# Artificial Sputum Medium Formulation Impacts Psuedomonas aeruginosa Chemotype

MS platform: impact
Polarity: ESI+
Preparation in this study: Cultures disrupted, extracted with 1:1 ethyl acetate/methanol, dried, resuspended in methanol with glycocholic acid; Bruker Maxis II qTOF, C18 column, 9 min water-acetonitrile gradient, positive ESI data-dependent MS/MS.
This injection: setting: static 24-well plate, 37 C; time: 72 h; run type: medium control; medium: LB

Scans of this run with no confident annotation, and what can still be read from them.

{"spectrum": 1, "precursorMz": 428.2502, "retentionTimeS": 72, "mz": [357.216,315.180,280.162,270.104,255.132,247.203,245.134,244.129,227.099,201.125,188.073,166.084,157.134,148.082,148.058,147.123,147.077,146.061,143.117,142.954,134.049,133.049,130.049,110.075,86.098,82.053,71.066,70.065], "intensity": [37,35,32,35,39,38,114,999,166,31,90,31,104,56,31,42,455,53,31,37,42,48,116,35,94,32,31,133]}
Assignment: Likely formula C19H33N5O6 ([M+H]+, ion C19H34N5O6+). This scan alone may not settle the call. Confidence 0.90.
Structure candidates for C19H33N5O6 [M+H]+, most likely first: 7% CCC(C)C(NC(=O)C(C)N)C(=O)N1CCCC1C(=O)NC(CCC(N)=O)C(=O)O (in silico); 4% CC(C)CC(NC(=O)C(C)N)C(=O)N1CCCC1C(=O)NC(CCC(N)=O)C(=O)O (in silico); 89% something else
Fragment ions: m/z 244.129 C10H18N3O4+; m/z 227.099 C5H15N4O6+; m/z 157.134 C8H17N2O+; m/z 147.123 C5H15N4O+; m/z 147.077 C5H11N2O3+; m/z 146.061 C9H8NO+; m/z 133.049 C5H9O4+; m/z 130.049 C5H8NO3+; m/z 86.098 C5H12N+; m/z 70.065 C4H8N+

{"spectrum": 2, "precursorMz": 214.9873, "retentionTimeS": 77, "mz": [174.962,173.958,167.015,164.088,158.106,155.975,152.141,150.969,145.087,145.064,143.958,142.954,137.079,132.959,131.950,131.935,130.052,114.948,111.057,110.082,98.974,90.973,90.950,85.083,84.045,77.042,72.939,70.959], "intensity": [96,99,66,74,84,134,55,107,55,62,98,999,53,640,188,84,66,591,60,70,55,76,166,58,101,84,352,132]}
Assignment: Likely inorganic or metal-containing ion. Confidence 0.80.

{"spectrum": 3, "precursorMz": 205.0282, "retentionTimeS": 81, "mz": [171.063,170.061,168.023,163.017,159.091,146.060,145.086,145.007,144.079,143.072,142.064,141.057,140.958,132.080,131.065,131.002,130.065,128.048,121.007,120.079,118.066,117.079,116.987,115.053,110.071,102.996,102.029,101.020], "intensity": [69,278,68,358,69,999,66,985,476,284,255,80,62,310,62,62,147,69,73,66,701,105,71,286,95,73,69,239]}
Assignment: Probably not a sample metabolite as such: calcium adduct ion, CaC8H9N2O2+. Confidence 0.53.

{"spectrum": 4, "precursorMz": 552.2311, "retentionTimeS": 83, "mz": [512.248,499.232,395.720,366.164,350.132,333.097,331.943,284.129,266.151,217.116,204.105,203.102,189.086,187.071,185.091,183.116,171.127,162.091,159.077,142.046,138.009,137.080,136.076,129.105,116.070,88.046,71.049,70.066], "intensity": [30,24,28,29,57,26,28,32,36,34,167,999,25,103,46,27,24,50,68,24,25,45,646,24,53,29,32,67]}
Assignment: [M+H]+ of C24H33N5O10; a weak lead is CC(NC(=O)C(N)CC(=O)O)C(=O)NC(Cc1ccc(O)cc1)C(=O)N1CCCC1C(=O)NC(CO)C(=O)O or something close to it. Likely class: Polypeptides. Confidence 0.51.
Structure candidates for C24H33N5O10 [M+H]+, most likely first: 23% CC(NC(=O)C(N)CC(=O)O)C(=O)NC(Cc1ccc(O)cc1)C(=O)N1CCCC1C(=O)NC(CO)C(=O)O; 3% NCC(=O)NC(CCC(=O)O)C(=O)NC(Cc1ccc(O)cc1)C(=O)N1CCCC1C(=O)NC(CO)C(=O)O (in silico); 74% something else
Fragment ions: m/z 203.102 C8H15N2O4+; m/z 187.071 C7H11N2O4+; m/z 185.091 C8H13N2O3+; m/z 162.091 C10H12NO+; m/z 159.077 C6H11N2O3+; m/z 136.076 C8H10NO+; m/z 116.070 C5H10NO2+; m/z 70.066 C4H8N+

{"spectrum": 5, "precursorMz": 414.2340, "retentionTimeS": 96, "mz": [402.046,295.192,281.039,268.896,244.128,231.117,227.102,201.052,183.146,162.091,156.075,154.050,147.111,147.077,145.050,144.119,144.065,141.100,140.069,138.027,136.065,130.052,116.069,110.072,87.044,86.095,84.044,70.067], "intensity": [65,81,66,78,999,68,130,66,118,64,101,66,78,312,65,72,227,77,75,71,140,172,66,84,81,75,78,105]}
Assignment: Best ion formula, uncertain: C18H32N5O6+. Confidence 0.57.
Fragment ions: m/z 244.128 C10H18N3O4+; m/z 227.102 C10H15N2O4+; m/z 162.091 C10H12NO+; m/z 154.050 C7H8NO3+; m/z 147.077 C5H11N2O3+; m/z 144.065 C6H10NO3+; m/z 140.069 C7H10NO2+; m/z 110.072 C5H8N3+; m/z 87.044 C4H7O2+; m/z 86.095 C5H12N+; m/z 84.044 C4H6NO+

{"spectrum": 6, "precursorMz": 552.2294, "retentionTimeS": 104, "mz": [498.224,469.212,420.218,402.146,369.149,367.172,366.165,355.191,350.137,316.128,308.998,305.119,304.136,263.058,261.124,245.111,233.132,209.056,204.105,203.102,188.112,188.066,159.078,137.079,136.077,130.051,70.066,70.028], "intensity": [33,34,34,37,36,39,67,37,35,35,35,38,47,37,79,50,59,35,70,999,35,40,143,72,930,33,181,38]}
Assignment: [M+H]+ of C24H33N5O10; a weak lead is CC(NC(=O)C(N)CC(=O)O)C(=O)NC(Cc1ccc(O)cc1)C(=O)N1CCCC1C(=O)NC(CO)C(=O)O or something close to it. Likely class: Polypeptides. Confidence 0.51.
Structure candidates for C24H33N5O10 [M+H]+, most likely first: 24% CC(NC(=O)C(N)CC(=O)O)C(=O)NC(Cc1ccc(O)cc1)C(=O)N1CCCC1C(=O)NC(CO)C(=O)O; 3% NCC(=O)NC(CCC(=O)O)C(=O)NC(Cc1ccc(O)cc1)C(=O)N1CCCC1C(=O)NC(CO)C(=O)O (in silico); 73% something else
Fragment ions: m/z 366.165 C17H24N3O6+; m/z 261.124 C14H17N2O3+; m/z 233.132 C18H17+; m/z 203.102 C8H15N2O4+; m/z 188.066 C6H10N3O4+; m/z 136.077 C8H10NO+; m/z 70.066 C4H8N+

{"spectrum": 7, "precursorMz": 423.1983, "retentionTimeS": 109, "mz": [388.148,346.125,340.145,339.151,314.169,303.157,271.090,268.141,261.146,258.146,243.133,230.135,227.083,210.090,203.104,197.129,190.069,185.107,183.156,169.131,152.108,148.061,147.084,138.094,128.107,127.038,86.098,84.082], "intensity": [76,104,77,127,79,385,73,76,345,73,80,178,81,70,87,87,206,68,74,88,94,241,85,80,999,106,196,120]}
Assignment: Best ion formula, uncertain: C17H31N2O10+. This scan alone may not settle the call. Confidence 0.69.
Fragment ions: m/z 261.146 C11H21N2O5+; m/z 243.133 C11H19N2O4+; m/z 227.083 C13H11N2O2+; m/z 210.090 C14H12NO+; m/z 197.129 C10H17N2O2+; m/z 190.069 C7H12NO5+; m/z 185.107 C12H13N2+; m/z 152.108 C9H14NO+; m/z 148.061 C5H10NO4+; m/z 128.107 C7H14NO+; m/z 127.038 C6H7O3+

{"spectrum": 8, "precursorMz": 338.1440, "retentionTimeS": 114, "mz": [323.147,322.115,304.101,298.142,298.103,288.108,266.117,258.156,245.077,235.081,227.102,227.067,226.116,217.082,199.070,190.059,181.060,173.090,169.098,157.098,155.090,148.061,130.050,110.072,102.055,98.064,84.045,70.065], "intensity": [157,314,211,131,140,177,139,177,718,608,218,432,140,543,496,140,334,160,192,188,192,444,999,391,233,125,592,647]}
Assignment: By mass alone: 130.050 C5H8NO3+, 102.055 C4H8NO2+, 84.045 C4H6NO+, 70.065 C4H8N+. Commonly read as 84.045 (glutamate or glutamine fragment), 70.065 (proline immonium), though other structures fit.

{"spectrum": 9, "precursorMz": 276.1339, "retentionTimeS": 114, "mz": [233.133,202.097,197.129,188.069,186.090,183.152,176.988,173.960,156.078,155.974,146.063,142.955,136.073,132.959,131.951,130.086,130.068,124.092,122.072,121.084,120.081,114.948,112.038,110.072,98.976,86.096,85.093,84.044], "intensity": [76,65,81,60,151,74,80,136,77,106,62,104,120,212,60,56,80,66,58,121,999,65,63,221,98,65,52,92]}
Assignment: Best ion formula, uncertain: C14H18N3O3+. Confidence 0.57.
Fragment ions: m/z 202.097 C11H12N3O+ (C3H6O2 lost); m/z 188.069 C11H10NO2+ (C3H8N2O lost); m/z 186.090 C12H12NO+ (C2H6N2O2 lost); m/z 130.086 C6H12NO2+; m/z 122.072 C6H8N3+; m/z 120.081 C8H10N+; m/z 112.038 C5H6NO2+; m/z 110.072 C5H8N3+; m/z 86.096 C5H12N+; m/z 84.044 C4H6NO+

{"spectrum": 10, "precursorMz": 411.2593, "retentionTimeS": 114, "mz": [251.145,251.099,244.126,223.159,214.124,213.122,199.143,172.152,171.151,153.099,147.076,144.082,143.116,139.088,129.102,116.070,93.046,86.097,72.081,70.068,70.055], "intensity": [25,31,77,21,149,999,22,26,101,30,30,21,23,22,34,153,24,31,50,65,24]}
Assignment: [M+H]+ of C20H34N4O5; probably CC(C)C(N)C(=O)NC(C(=O)N1CCCC1C(=O)N1CCCC1C(=O)O)C(C)C or a near isomer. Likely class: Polypeptides. Confidence 0.72.
Structure candidates for C20H34N4O5 [M+H]+, most likely first: 72% CC(C)C(N)C(=O)NC(C(=O)N1CCCC1C(=O)N1CCCC1C(=O)O)C(C)C; 28% something else
Fragment ions: m/z 213.122 C10H17N2O3+; m/z 116.070 C5H10NO2+; m/z 72.081 C4H10N+

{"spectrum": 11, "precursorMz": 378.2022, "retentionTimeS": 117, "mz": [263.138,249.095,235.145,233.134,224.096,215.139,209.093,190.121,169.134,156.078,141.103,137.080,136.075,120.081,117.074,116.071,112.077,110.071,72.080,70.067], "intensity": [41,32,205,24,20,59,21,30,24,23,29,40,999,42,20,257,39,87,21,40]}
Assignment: [M+H]+ of C19H27N3O5; probably Tyr-Val-Pro, CC(C)C(NC(=O)C(N)Cc1ccc(O)cc1)C(=O)N1CCCC1C(=O)O or a near isomer. Likely class: Carboxylic acids and derivatives. Confidence 0.76.
Structure candidates for C19H27N3O5 [M+H]+, most likely first: 76% Tyr-Val-Pro, CC(C)C(NC(=O)C(N)Cc1ccc(O)cc1)C(=O)N1CCCC1C(=O)O; 24% something else
Fragment ions: m/z 263.138 C14H19N2O3+; m/z 235.145 C13H19N2O2+; m/z 215.139 C10H19N2O3+; m/z 136.075 C8H10NO+; m/z 120.081 C8H10N+; m/z 116.071 C5H10NO2+; m/z 110.071 C5H8N3+

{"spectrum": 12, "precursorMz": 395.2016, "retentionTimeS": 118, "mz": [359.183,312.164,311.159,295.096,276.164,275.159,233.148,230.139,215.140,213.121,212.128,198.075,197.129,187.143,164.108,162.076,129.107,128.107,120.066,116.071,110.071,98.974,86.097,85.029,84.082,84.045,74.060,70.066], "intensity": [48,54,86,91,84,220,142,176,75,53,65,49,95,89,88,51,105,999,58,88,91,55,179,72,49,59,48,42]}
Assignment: Losses from the precursor: C6H10O5 to 233.148. By mass alone: 164.108 C10H14NO+, 120.066 C4H10NO3+, 116.071 C5H10NO2+, 86.097 C5H12N+, 85.029 C4H5O2+, 84.045 C4H6NO+. Commonly read as 86.097 (leucine or isoleucine immonium), though other structures fit.

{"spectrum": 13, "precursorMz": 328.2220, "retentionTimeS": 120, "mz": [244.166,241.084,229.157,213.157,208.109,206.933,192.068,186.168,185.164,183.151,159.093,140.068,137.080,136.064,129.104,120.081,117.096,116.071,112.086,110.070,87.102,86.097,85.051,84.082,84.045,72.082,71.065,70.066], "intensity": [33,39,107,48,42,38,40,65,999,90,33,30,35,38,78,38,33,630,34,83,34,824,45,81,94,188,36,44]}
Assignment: [M+H]+ of C16H29N3O4; a weak lead is Leu-Val-Pro, CC(C)CC(N)C(=O)NC(C(=O)N1CCCC1C(=O)O)C(C)C or something close to it. Likely class: Carboxylic acids and derivatives. Confidence 0.52.
Structure candidates for C16H29N3O4 [M+H]+, most likely first: 10% Ile-Val-Pro, CCC(C)C(N)C(=O)NC(C(=O)N1CCCC1C(=O)O)C(C)C; 8% Val-Ile-Pro, CCC(C)C(NC(=O)C(N)C(C)C)C(=O)N1CCCC1C(=O)O; 6% Leu-Val-Pro, CC(C)CC(N)C(=O)NC(C(=O)N1CCCC1C(=O)O)C(C)C; 4% Val-Leu-Pro, CC(C)CC(NC(=O)C(N)C(C)C)C(=O)N1CCCC1C(=O)O; 72% something else
Fragment ions: m/z 185.164 C10H21N2O+; m/z 116.071 C5H10NO2+; m/z 110.070 C5H8N3+; m/z 86.097 C5H12N+; m/z 84.082 C5H10N+; m/z 84.045 C4H6NO+; m/z 70.066 C4H8N+

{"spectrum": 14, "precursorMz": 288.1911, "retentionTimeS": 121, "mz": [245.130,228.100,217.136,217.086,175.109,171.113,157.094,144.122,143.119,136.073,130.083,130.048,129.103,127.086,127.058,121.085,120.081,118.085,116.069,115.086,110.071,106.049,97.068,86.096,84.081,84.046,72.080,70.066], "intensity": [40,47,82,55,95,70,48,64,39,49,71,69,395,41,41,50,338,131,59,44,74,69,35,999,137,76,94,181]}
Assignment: Likely formula C13H25N3O4 ([M+H]+, ion C13H26N3O4+). This scan alone may not settle the call. Confidence 0.92.
Structure candidates for C13H25N3O4 [M+H]+, most likely first: 7% Gly-Ile-Val, CCC(C)C(NC(=O)CN)C(=O)NC(C(=O)O)C(C)C; 5% Gly-Val-Ile, CCC(C)C(NC(=O)C(NC(=O)CN)C(C)C)C(=O)O; 88% something else
Fragment ions: m/z 175.109 C7H15N2O3+; m/z 171.113 C8H15N2O2+; m/z 129.103 C6H13N2O+; m/z 127.086 C6H11N2O+; m/z 120.081 C8H10N+; m/z 118.085 C5H12NO2+; m/z 115.086 C5H11N2O+; m/z 110.071 C5H8N3+; m/z 106.049 C3H8NO3+; m/z 86.096 C5H12N+; m/z 84.081 C5H10N+; m/z 72.080 C4H10N+; m/z 70.066 C4H8N+

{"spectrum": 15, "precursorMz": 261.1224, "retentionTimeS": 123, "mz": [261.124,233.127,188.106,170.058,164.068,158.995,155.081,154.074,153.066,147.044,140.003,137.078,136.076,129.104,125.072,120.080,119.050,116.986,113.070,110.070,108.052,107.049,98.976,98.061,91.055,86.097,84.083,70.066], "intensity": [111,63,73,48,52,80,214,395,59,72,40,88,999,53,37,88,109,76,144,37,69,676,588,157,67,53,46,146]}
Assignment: [M+H]+ of C14H16N2O3; probably cyclo(tyrosyl-prolyl), O=C1NC(Cc2ccc(O)cc2)C(=O)N2CCCC12 or a near isomer. Likely class: Carboxylic acids and derivatives. Confidence 0.84.
Structure candidates for C14H16N2O3 [M+H]+, most likely first: 84% cyclo(tyrosyl-prolyl), O=C1NC(Cc2ccc(O)cc2)C(=O)N2CCCC12; 5% O=C1NC2CCCN(C2=O)C1Cc1ccc(O)cc1; 11% something else
Fragment ions: m/z 261.124 C14H17N2O3+ (precursor); m/z 233.127 C13H17N2O2+ (CO lost); m/z 188.106 C12H14NO+ (C2H3NO2 lost); m/z 155.081 C7H11N2O2+; m/z 153.066 C7H9N2O2+; m/z 147.044 C9H7O2+; m/z 136.076 C8H10NO+; m/z 120.080 C8H10N+; m/z 119.050 C8H7O+; m/z 113.070 C5H9N2O+; m/z 107.049 C7H7O+; m/z 98.061 C5H8NO+; m/z 91.055 C7H7+; m/z 86.097 C5H12N+; m/z 70.066 C4H8N+

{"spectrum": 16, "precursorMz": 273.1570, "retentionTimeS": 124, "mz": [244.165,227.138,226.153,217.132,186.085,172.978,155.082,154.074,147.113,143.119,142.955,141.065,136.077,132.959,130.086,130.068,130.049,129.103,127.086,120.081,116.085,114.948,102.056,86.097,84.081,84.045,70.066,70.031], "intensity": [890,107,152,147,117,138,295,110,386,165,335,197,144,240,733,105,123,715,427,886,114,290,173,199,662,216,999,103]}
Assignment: By mass alone: 143.119 C7H15N2O+, 129.103 C6H13N2O+, 120.081 C8H10N+, 102.056 C4H8NO2+, 86.097 C5H12N+, 84.081 C5H10N+, 84.045 C4H6NO+. Commonly read as 120.081 (phenylalanine immonium), 86.097 (leucine or isoleucine immonium), 84.081 (lysine or pipecolate immonium), though other structures fit.

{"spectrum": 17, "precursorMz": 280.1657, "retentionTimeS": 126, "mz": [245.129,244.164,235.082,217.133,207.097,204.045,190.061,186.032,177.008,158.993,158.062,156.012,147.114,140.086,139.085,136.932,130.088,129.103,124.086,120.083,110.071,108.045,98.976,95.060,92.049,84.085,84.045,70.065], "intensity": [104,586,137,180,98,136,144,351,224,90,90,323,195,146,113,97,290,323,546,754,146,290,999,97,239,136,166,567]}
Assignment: Best ion formula, uncertain: C14H22N3O3+. Some main peaks are unassigned, so the spectrum may be mixed.

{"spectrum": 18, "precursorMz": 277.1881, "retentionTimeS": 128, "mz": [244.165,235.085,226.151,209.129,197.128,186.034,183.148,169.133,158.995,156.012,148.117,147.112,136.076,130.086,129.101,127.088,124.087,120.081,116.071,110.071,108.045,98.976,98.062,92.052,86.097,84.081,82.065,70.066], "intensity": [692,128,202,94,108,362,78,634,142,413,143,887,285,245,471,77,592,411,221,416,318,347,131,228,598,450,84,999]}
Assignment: By mass alone: 147.112 C6H15N2O2+, 116.071 C5H10NO2+, 86.097 C5H12N+, 84.081 C5H10N+, 82.065 C5H8N+, 70.066 C4H8N+. Commonly read as 86.097 (leucine or isoleucine immonium), 84.081 (lysine or pipecolate immonium), 70.066 (proline immonium), though other structures fit.

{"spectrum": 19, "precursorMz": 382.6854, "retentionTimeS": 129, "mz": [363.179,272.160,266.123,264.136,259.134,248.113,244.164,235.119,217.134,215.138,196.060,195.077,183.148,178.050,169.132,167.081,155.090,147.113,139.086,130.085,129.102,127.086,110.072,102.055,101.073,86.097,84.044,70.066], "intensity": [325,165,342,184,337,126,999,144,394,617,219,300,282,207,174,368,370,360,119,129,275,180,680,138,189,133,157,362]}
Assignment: By mass alone: 102.055 C4H8NO2+, 86.097 C5H12N+, 84.044 C4H6NO+, 70.066 C4H8N+. Commonly read as 84.044 (glutamate or glutamine fragment), 70.066 (proline immonium), though other structures fit.
